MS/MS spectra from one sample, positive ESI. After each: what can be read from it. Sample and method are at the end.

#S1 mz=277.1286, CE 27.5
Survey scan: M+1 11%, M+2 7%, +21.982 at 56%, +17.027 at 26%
over 33%: [157.0499 [C7H9O4+]]
8 to 33%: [80.9485 / 82.9456 / 217.1070 [C10H17O5+]]
up to 8%: [53.0621 / 54.0505 / 57.0707 / 89.0603 / 90.9773 / 97.0085 / 105.0186 / 115.0394 / 129.0185 / 133.0498 [C5H9O4+] / 149.0235 / 164.9211 / 185.0449 / 210.9402 / 213.0762 / 222.2347]
ID: [M+H]+ of C12H20O7, probably Triethyl citrate, CCOC(=O)CC(O)(CC(=O)OCC)C(=O)OCC. Likely class: Carboxylic acids and derivatives. Retention 6.5 min.
Structure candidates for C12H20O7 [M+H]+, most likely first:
Triethyl citrate, CCOC(=O)CC(O)(CC(=O)OCC)C(=O)OCC: 87%
not listed: 13%

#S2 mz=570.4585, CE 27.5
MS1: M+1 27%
over 33%: [89.0604 [C4H9O2+] / 133.0862 [C6H13O3+] / 177.1126 [C8H17O4+]]
8 to 33%: [97.0066 / 107.0709 [C4H11O3+] / 149.1176 [C7H17O3+] / 570.4578 [C29H64NO9+ (precursor)]]
up to 8%: [57.0708 [C4H9+] / 62.9351 / 63.0448 [C2H7O2+] / 65.9433 / 70.0117 / 80.1031 / 102.9248 / 121.1231 / 135.8351 / 207.2448 / 277.9370 / 299.2578 / 306.8528 / 437.7579 / 497.3694 [C25H53O9+]]
ID: Ion C29H64NO9+, likely [M+NH4]+ of C29H60O9; structure open. Likely class: Organooxygen compounds. Retention 11.7 min.
Structure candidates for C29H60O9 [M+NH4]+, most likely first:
CCCCCCCCCCCCCOCCOCCOCCOCCOCCOCCOCCOCCO: 34%
not listed: 66%

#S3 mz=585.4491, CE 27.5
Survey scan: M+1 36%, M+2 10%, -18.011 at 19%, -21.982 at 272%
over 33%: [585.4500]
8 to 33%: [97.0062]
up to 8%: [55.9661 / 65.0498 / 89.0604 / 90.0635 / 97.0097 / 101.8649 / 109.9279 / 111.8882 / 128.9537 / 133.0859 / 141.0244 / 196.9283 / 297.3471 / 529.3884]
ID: Composition C35H62NaO5+; not identified further. This ion alone may not settle the call. Retention 10.8 min.

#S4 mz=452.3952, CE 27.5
over 33%: [89.0603 / 133.0863 / 145.1226 [C8H17O2+] / 155.0705 [C8H11O3+] / 163.1332 [C8H19O3+] / 217.1075]
8 to 33%: [57.0707 [C4H9+] / 97.0069 / 107.0708 [C4H11O3+] / 149.1173 [C7H17O3+] / 157.0864 [C8H13O3+] / 173.0812 [C8H13O4+] / 180.8948 / 239.1492 [C10H23O6+] / 248.8825 / 255.1595 / 261.1343 / 317.1955]
up to 8%: [87.0810 / 101.0969 [C6H13O+] / 103.0759 / 111.0445 [C6H7O2+] / 151.0969 [C6H15O4+] / 177.1129 / 315.2171 / 433.6581]
ID: Ion C24H54NO6+, likely [M+NH4]+ of C24H50O6; structure open. The spectrum may be mixed. Retention 8.8 min.
Structure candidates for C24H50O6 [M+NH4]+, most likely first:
CCCCCCCCCCCCCCOCCOCCOCCOCCOCCO: 15%
CCCCCCCCCCOCCOCCOCCOCCOCCOCCCC: 9%
not listed: 76%

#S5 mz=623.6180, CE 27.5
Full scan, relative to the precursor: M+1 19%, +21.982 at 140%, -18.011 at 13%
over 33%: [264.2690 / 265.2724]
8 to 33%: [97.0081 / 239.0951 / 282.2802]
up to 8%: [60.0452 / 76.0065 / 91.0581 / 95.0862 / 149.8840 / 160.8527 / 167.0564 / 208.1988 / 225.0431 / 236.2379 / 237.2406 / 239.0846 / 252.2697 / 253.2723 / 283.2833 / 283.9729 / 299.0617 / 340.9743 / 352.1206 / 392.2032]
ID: A weak lead: Cer 40:1;O2, C40H79NO3, [M+H]+. What was isolated is the M+1 isotope of that ion. Retention 15.7 min.

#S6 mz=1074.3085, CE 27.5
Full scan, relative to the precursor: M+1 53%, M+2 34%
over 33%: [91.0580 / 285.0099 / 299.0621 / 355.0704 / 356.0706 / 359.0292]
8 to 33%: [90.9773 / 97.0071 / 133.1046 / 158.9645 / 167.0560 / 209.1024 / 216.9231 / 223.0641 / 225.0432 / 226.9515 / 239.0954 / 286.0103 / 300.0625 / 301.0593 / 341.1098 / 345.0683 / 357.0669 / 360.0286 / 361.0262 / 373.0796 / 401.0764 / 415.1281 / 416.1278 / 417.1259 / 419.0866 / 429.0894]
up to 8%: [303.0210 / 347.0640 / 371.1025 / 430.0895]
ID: Likely siloxane background ion. Retention 11.2 min.

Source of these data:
Species: Homo sapiens
Acquired on: Thermo Q Exactive Orbitrap
This injection: extract: hexane phase; treatment: adipogenic differentiation cocktail; method: hexane phase; reversed phase C18; positive mode; material: Adipocyte spheroids; time: day 0; strain: TERT-hWA
Data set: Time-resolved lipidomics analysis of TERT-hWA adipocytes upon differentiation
